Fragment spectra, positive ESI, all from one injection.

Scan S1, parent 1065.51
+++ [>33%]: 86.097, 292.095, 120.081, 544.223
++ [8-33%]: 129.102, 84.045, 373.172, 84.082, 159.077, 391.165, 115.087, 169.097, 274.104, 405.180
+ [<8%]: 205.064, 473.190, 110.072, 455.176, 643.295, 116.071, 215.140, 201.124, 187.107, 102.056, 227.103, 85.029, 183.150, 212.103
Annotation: Low-mass fragments fit 159.077 C6H11N2O3+, 115.087 C5H11N2O+, 86.097 C5H12N+, 84.082 C5H10N+, 84.045 C4H6NO+. It comes off at 465 s.

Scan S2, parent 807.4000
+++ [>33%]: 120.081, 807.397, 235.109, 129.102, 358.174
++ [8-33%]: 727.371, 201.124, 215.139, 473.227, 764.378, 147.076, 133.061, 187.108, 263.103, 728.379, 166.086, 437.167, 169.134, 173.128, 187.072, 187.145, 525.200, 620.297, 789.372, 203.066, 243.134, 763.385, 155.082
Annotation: Low-mass fragments fit 155.082 C7H11N2O2+, 147.076 C5H11N2O3+. It comes off at 465 s.

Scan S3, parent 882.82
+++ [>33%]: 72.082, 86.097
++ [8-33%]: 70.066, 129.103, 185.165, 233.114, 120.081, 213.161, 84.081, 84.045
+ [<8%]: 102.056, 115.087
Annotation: Low-mass fragments fit 86.097 C5H12N+, 84.081 C5H10N+, 84.045 C4H6NO+, 72.082 C4H10N+, 70.066 C4H8N+. It comes off at 465 s.

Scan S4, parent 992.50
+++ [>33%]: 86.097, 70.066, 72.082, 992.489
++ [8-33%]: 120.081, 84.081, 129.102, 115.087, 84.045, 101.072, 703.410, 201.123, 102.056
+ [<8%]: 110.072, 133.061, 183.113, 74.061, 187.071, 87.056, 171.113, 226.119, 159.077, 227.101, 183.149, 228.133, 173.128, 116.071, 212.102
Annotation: Low-mass fragments fit 115.087 C5H11N2O+, 86.097 C5H12N+, 84.081 C5H10N+, 72.082 C4H10N+, 70.066 C4H8N+. It comes off at 465 s.

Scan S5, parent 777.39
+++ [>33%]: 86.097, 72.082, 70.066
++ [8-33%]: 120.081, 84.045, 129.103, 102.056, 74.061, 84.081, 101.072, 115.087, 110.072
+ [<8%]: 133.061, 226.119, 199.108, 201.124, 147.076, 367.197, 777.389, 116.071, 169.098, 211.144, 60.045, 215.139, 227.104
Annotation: Low-mass fragments fit 102.056 C4H8NO2+, 86.097 C5H12N+, 84.045 C4H6NO+, 72.082 C4H10N+, 70.066 C4H8N+. It comes off at 465 s.

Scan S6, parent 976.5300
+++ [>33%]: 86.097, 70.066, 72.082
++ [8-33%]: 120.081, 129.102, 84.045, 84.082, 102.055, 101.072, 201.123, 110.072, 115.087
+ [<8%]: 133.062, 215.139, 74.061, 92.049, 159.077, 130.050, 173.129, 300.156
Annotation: Low-mass fragments fit 86.097 C5H12N+, 84.082 C5H10N+, 84.045 C4H6NO+, 72.082 C4H10N+, 70.066 C4H8N+. It comes off at 466 s.

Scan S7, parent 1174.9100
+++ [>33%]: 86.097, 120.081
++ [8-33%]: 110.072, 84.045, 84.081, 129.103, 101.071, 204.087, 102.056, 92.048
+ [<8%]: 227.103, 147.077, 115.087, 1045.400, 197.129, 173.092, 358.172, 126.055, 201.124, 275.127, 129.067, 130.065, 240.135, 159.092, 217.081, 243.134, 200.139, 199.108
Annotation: Low-mass fragments fit 110.072 C5H8N3+, 101.071 C4H9N2O+, 86.097 C5H12N+, 84.081 C5H10N+, 84.045 C4H6NO+. It comes off at 467 s.

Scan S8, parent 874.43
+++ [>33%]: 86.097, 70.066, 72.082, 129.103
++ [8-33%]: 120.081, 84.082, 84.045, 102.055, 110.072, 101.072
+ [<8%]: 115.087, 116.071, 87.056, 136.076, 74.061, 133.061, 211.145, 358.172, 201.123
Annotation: Low-mass fragments fit 86.097 C5H12N+, 84.082 C5H10N+, 84.045 C4H6NO+, 72.082 C4H10N+, 70.066 C4H8N+. It comes off at 467 s.

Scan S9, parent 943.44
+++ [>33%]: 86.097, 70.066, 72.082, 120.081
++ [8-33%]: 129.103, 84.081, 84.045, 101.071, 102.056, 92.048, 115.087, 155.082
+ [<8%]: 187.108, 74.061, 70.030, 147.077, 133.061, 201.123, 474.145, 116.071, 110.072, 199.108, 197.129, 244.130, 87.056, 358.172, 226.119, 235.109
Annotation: Low-mass fragments fit 86.097 C5H12N+, 84.081 C5H10N+, 84.045 C4H6NO+, 72.082 C4H10N+, 70.066 C4H8N+. It comes off at 468 s.

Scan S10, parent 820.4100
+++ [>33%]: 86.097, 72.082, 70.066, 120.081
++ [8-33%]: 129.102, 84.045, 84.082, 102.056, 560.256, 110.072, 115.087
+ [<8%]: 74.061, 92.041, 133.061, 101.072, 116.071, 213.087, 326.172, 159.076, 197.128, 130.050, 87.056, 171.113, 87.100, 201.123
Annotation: Low-mass fragments fit 86.097 C5H12N+, 84.082 C5H10N+, 84.045 C4H6NO+, 72.082 C4H10N+, 70.066 C4H8N+. It comes off at 468 s.

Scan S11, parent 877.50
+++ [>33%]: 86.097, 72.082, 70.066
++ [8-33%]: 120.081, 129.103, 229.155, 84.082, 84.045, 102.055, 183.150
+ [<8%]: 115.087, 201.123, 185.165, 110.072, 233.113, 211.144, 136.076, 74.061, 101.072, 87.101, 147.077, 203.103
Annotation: Low-mass fragments fit 86.097 C5H12N+, 84.082 C5H10N+, 84.045 C4H6NO+, 72.082 C4H10N+, 70.066 C4H8N+. It comes off at 468 s.

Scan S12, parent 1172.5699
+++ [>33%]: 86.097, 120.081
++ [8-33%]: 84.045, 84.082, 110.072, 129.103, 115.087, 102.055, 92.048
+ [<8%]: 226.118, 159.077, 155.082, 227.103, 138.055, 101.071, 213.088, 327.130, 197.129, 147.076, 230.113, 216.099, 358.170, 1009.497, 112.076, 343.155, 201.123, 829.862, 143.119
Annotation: Low-mass fragments fit 115.087 C5H11N2O+, 110.072 C5H8N3+, 86.097 C5H12N+, 84.082 C5H10N+, 84.045 C4H6NO+. It comes off at 468 s.

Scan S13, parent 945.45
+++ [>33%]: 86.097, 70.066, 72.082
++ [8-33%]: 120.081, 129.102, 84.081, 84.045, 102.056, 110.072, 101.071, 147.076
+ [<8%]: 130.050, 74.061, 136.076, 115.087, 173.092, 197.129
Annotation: Low-mass fragments fit 86.097 C5H12N+, 84.081 C5H10N+, 84.045 C4H6NO+, 72.082 C4H10N+, 70.066 C4H8N+. It comes off at 469 s.

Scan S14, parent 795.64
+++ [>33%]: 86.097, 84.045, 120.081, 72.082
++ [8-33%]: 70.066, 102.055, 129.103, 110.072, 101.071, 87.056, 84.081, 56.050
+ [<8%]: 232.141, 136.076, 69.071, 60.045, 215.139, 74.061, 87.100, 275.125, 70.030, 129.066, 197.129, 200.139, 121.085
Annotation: Low-mass fragments fit 102.055 C4H8NO2+, 86.097 C5H12N+, 84.045 C4H6NO+, 72.082 C4H10N+, 70.066 C4H8N+. It comes off at 470 s.

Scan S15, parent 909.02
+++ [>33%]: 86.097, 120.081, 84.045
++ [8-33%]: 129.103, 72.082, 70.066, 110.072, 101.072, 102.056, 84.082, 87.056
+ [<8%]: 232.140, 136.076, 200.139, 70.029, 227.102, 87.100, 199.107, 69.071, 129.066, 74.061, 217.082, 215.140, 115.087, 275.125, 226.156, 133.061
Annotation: Low-mass fragments fit 110.072 C5H8N3+, 86.097 C5H12N+, 84.045 C4H6NO+, 72.082 C4H10N+, 70.066 C4H8N+. It comes off at 471 s.

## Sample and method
Species: Nostoc punctiforme
Instrument: Q Exactive
Preparation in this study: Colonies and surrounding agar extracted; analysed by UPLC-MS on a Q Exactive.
Sample metadata: strain: ATCC 29133 (PCC 73102); genotype: pks2 knockout
Project: Nostoc punctiforme ATCC 29133
MassIVE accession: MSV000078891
